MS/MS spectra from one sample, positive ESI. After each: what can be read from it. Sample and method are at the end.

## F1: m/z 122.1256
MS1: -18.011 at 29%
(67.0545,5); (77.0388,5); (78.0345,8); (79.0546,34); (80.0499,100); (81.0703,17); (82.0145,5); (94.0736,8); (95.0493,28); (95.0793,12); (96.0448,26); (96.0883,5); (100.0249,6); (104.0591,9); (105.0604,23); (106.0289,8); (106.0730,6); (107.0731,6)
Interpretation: No annotation. Eluted at 1.6 min. Collision energy 40.

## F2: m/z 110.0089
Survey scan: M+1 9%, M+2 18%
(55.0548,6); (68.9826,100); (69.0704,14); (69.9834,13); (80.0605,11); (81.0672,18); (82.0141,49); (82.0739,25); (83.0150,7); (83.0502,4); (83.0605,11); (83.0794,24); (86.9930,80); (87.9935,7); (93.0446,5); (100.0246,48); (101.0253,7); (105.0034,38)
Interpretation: Probably not a sample metabolite as such: magnesium adduct ion, MgC3H4NO2+. Confidence 0.88. Eluted at 1.6 min. Collision energy 40.

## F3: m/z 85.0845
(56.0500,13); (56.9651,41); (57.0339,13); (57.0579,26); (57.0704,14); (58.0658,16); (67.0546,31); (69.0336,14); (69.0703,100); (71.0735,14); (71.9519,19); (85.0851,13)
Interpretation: Unknown. Eluted at 1.6 min. Collision energy 40.

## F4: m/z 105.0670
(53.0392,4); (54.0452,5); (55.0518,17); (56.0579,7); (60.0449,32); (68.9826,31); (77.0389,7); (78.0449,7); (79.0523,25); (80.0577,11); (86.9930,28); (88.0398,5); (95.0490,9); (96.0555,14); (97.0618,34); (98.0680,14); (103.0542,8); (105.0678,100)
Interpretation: Precursor loses CH3NO to 60.0449. Small ions: 88.0398 C3H6NO2+, 60.0449 C2H6NO+. The spectrum may be mixed. Eluted at 1.6 min. Collision energy 40.

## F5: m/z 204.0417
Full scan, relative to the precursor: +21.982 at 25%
(57.0705,8) [C4H9+]; (70.0654,35) [C4H8N+]; (81.0710,9); (84.0449,12) [C4H6NO+]; (84.9602,12); (85.0287,100) [C4H5O2+]; (88.0871,17); (93.0696,11) [C7H9+]; (116.0703,9) [C5H10NO2+ (loss of C4HK)]; (121.0999,8); (126.0557,10) [C6H8NO2+ (loss of C3H3K)]; (138.0537,13); (147.1144,8); (149.0239,60); (158.1287,19); (167.9573,9); (177.0268,14); (195.0353,15)
Interpretation: [M+K]+ of C9H11NO2, probably Phenylalanine, NC(Cc1ccccc1)C(=O)O. Likely class: Carboxylic acids and derivatives. This ion alone may not settle the call. Confidence 0.87. Eluted at 1.6 min. Collision energy 40.

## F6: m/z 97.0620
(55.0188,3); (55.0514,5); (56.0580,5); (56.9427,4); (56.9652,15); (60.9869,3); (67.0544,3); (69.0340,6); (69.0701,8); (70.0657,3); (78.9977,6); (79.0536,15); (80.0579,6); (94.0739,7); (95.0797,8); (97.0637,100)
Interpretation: Precursor loses C2H2O to 55.0514. The spectrum may be mixed. Eluted at 1.6 min. Collision energy 40.

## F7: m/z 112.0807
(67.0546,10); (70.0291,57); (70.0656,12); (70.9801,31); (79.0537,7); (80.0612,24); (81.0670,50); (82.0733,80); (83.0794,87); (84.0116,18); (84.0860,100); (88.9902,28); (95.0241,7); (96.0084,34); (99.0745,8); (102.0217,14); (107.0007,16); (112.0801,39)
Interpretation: Precursor loses CO to 84.0860. Eluted at 1.6 min. Collision energy 40.

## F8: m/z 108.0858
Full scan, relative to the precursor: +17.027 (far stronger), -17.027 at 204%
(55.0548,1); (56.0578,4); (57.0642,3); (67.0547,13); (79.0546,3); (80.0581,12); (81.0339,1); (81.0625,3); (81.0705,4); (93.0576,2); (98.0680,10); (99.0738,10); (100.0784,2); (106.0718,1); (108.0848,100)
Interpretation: No annotation. Eluted at 1.6 min. Collision energy 40.

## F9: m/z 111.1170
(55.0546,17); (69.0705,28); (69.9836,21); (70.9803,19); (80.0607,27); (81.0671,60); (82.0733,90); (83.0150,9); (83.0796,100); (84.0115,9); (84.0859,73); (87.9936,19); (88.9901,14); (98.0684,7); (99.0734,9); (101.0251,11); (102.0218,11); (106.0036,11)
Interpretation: Tentative composition C8H15+. Possibly formed in the source. Some main peaks are unassigned, so the spectrum may be mixed. The spectrum may be mixed. Eluted at 1.6 min. Collision energy 40.

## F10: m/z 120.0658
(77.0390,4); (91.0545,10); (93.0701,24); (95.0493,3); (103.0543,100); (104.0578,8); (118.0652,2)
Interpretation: Tentative composition C4H10NO3+. This spectrum alone may not be enough to confirm it. The spectrum may be mixed. Eluted at 1.6 min. Collision energy 40.

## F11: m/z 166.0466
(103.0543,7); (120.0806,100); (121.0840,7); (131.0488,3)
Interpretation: Small ions: 103.0543 C8H7+. The spectrum may be mixed. Eluted at 1.7 min. Collision energy 40.

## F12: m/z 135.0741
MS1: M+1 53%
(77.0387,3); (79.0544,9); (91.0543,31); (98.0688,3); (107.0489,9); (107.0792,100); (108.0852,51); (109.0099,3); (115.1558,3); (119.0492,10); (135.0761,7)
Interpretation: Precursor loses CO to 107.0792. Eluted at 1.7 min. Collision energy 40.

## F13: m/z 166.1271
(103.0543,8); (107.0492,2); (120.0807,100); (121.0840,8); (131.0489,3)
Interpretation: Not annotated. The spectrum may be mixed. Eluted at 1.7 min. Collision energy 40.

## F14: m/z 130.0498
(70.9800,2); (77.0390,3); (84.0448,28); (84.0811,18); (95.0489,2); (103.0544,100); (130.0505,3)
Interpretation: Likely formula C5H7NO3 ([M+H]+, ion C5H8NO3+). Some main peaks are unassigned, so the spectrum may be mixed. The spectrum may be mixed. Eluted at 1.7 min. Collision energy 40.

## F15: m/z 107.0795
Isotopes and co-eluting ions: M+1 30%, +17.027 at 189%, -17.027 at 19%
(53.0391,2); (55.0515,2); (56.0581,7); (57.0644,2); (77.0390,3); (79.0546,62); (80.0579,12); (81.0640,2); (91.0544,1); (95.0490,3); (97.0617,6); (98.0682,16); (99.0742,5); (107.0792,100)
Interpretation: Unassigned. Eluted at 1.7 min. Collision energy 40.

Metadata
Source: Homo sapiens
Instrument: Thermo Q Exactive HF-X Orbitrap
Material: gastric cancer cells
Genotype: non-targeting control shRNA
Method: positive ion mode
Strain: SNU-668 Erastin-resistant
Sample: treatment: Control; sample source: NC5
Data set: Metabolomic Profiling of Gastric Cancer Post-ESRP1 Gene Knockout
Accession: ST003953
